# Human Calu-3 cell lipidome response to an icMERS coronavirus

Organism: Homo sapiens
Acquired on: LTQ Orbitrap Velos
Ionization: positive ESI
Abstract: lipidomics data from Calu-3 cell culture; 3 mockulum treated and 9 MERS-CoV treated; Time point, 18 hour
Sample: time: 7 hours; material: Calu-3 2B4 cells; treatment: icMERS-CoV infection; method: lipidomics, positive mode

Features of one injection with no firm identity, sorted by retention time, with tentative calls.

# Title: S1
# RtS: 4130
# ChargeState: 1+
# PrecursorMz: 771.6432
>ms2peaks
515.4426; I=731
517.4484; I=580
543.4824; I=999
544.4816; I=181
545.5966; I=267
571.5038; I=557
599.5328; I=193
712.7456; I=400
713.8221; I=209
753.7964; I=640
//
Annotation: The ion is C47H88NaO6+. This scan alone may not settle the call.

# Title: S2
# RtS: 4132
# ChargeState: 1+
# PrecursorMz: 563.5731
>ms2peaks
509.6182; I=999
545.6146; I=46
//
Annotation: Reads as inorganic or metal-containing ion. This scan alone may not settle the call. Estimated probability 0.78.

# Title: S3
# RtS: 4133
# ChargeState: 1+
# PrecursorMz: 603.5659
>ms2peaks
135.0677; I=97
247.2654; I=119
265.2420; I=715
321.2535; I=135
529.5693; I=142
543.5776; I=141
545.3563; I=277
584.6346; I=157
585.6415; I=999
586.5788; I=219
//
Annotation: Ion formula probably C38H76NaO3+. Another ion of the same compound would help confirm this.

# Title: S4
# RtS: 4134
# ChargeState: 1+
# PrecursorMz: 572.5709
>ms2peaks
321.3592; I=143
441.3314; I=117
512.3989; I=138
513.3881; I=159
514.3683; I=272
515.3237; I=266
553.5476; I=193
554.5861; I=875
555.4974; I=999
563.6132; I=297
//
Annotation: Ion formula probably C37H75NNaO+. Another ion of the same compound would help confirm this.

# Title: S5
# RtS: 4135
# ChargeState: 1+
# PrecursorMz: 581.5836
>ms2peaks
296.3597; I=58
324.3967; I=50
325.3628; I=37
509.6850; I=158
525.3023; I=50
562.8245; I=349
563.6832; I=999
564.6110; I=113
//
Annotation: Reads as inorganic or metal-containing ion. Estimated probability 0.80.

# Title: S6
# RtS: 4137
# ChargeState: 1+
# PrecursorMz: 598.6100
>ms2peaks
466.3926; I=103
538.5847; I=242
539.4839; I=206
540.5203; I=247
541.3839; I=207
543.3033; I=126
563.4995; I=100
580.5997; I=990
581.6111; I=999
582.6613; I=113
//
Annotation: Ion formula probably C38H80NO3+.

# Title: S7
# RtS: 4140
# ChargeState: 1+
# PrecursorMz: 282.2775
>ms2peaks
95.0853; I=72 (C7H11+)
97.1009; I=123 (C7H13+)
111.1166; I=100 (C8H15+)
114.0913; I=99 (C6H12NO+)
128.1069; I=88 (C7H14NO+)
135.1168; I=109 (C10H15+)
149.1325; I=105 (C11H17+)
247.2419; I=355 (C18H31+ (loss of H2O + NH3))
265.2526; I=313 (C18H33O+ (loss of NH3))
282.2789; I=999 (precursor)
//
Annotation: A weak lead: FA 18:1 amide, C18H35NO, [M+H]+. Estimated probability 0.61.

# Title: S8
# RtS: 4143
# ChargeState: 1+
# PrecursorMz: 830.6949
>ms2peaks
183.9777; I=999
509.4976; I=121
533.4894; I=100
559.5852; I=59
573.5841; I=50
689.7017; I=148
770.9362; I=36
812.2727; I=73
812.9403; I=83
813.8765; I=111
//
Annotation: Ion formula probably C48H97NO7P+. This scan alone may not settle the call.

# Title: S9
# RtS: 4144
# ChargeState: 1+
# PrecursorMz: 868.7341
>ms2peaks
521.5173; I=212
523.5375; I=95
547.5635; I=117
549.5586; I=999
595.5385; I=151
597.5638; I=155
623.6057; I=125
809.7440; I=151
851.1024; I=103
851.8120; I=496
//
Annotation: The ion is C55H98NO6+.

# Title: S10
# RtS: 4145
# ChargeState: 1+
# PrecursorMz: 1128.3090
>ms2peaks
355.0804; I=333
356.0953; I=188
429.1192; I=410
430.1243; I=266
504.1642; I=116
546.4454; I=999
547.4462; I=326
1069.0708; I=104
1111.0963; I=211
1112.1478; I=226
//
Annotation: Reads as siloxane background ion. This scan alone may not settle the call. Estimated probability 0.93.

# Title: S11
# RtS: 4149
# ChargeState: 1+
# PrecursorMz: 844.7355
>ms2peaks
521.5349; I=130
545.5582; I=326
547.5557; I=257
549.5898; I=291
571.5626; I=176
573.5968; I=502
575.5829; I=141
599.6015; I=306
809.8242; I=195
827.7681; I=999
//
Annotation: Ion formula probably C53H98NO6+.

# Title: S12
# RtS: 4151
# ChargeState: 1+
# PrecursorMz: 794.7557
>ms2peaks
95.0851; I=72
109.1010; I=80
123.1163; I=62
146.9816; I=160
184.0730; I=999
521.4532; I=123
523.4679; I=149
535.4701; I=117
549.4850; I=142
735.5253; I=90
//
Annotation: Low-mass fragments fit 123.1163 C9H15+, 109.1010 C8H13+, 95.0851 C7H11+.

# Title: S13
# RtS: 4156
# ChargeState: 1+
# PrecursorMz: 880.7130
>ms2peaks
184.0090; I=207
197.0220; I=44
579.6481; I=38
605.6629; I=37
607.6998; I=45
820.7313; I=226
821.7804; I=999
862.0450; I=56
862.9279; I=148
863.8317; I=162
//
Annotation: Ion formula probably C50H100NNaO7P+. This scan alone may not settle the call.

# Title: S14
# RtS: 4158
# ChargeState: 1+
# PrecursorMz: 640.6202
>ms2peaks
199.1122; I=83
213.1387; I=107
227.1776; I=427
255.2122; I=43
283.2636; I=52 (C18H35O2+)
451.5245; I=999 (C32H67+)
465.5457; I=380
479.5526; I=390 (C34H71+)
622.6513; I=90
623.5729; I=179
//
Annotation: Ion formula probably C40H82NO4+. Estimated probability 0.84.

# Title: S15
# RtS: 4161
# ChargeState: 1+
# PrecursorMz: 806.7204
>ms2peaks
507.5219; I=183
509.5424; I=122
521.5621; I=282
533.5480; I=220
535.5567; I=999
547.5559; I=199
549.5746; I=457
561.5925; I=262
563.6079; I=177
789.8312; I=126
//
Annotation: The ion is C50H96NO6+. This scan alone may not settle the call.
